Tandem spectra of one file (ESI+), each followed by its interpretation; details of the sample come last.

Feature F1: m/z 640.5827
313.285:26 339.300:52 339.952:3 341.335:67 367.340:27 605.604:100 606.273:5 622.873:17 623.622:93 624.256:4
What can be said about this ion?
Composition C39H78NO5+; not identified further. A better scan would help confirm this. Some main peaks are unassigned, so the spectrum may be mixed. Elutes at 56.9 min.

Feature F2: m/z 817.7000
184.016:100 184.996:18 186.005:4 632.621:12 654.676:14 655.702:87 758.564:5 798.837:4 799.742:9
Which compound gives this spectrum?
Ion formula probably C47H96N2O6P+. The selected precursor is its M+2 isotope peak. Elutes at 56.9 min.

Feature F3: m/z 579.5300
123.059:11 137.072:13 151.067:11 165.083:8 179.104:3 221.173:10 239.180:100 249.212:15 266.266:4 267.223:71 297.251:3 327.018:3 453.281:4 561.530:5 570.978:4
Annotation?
Composition C37H71O4+; not identified further. A better scan would help confirm this. Elutes at 57.2 min.

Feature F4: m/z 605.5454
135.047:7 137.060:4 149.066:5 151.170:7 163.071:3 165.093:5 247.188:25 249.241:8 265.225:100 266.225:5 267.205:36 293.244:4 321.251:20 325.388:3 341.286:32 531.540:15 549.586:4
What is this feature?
Composition C39H73O4+; not identified further. A better scan would help confirm this. Elutes at 57.2 min.

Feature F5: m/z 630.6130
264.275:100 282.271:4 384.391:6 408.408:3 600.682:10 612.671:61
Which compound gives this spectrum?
Ion formula probably C42H80NO2+. A better scan would help confirm this. Some main peaks are unassigned, so the spectrum may be mixed. Elutes at 57.3 min.

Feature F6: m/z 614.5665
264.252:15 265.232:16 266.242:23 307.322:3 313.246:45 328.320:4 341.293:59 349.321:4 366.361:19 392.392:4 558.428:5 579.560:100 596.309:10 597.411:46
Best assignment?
Composition C37H76NO5+; not identified further. Elutes at 57.3 min.

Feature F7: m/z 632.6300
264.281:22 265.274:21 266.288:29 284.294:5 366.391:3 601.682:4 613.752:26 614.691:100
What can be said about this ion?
Composition C42H82NO2+; not identified further. A better scan would help confirm this. Some main peaks are unassigned, so the spectrum may be mixed. Elutes at 57.3 min.

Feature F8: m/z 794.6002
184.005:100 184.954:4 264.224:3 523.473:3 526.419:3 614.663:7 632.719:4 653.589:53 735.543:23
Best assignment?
Ion formula probably C46H85NO7P+. A better scan would help confirm this. Elutes at 57.5 min.

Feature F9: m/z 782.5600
184.021:43[C5H7NNaO5+] 392.271:7 393.279:3 420.288:9[C28H38NO2+] 599.523:16 602.629:8 620.718:4 641.609:17 723.522:100[C40H77NaO7P+ (C2H5NO lost)] 739.602:7 764.664:3
Best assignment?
Likely the lipid PC 34:1 (C42H82NO8P, [M+Na]+). A better scan would help confirm this. Elutes at 57.6 min.

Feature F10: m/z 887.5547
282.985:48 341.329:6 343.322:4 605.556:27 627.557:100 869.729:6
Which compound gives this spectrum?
Likely the lipid PI 38:4 (C47H83O13P, [M+H]+). A better scan would help confirm this. Elutes at 57.9 min.

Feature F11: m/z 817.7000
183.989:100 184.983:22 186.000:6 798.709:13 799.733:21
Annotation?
Ion formula probably C47H96N2O6P+. The selected precursor is its M+2 isotope peak. Elutes at 58.0 min.

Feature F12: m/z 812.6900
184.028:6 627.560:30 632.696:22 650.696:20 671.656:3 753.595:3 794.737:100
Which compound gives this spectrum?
Composition C48H94NO8+; not identified further. A better scan would help confirm this. Some main peaks are unassigned, so the spectrum may be mixed. Elutes at 58.2 min.

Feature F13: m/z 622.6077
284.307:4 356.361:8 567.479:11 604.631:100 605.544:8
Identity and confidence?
Ion formula probably C40H80NO3+. Some main peaks are unassigned, so the spectrum may be mixed. Elutes at 58.3 min.

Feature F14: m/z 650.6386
95.085:4[C7H11+] 97.101:3[C7H13+] 109.100:3[C8H13+] 254.283:2 266.283:21[C18H36N+] 268.298:3[C18H38N+] 284.293:35[C18H38NO+] 302.303:3[C18H40NO2+] 366.370:3[C24H48NO+] 384.381:7[C24H50NO2+] 614.620:4[C42H80NO+ (2 H2O lost)] 632.630:54[C42H82NO2+ (H2O lost)] 650.640:100[C42H84NO3+ (precursor)]
Identity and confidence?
Tentatively the lipid Cer 42:1;O2 (C42H83NO3, [M+H]+). Elutes at 58.3 min.

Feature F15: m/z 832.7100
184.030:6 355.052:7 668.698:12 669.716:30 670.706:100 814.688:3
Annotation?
Ion formula probably C48H96NO9+. The selected precursor is its M+2 isotope peak. Elutes at 58.4 min.

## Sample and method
Organism: Homo sapiens
Acquired on: LTQ Orbitrap Velos
Preparation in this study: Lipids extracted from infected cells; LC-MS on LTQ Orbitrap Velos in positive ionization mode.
Strain: 2B4
Time: 60 h post-infection
Material: cells
Method: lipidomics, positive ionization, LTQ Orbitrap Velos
Dose: MOI 5
Treatment: icSARS-CoV delta ORF6 mutant infection
Dataset: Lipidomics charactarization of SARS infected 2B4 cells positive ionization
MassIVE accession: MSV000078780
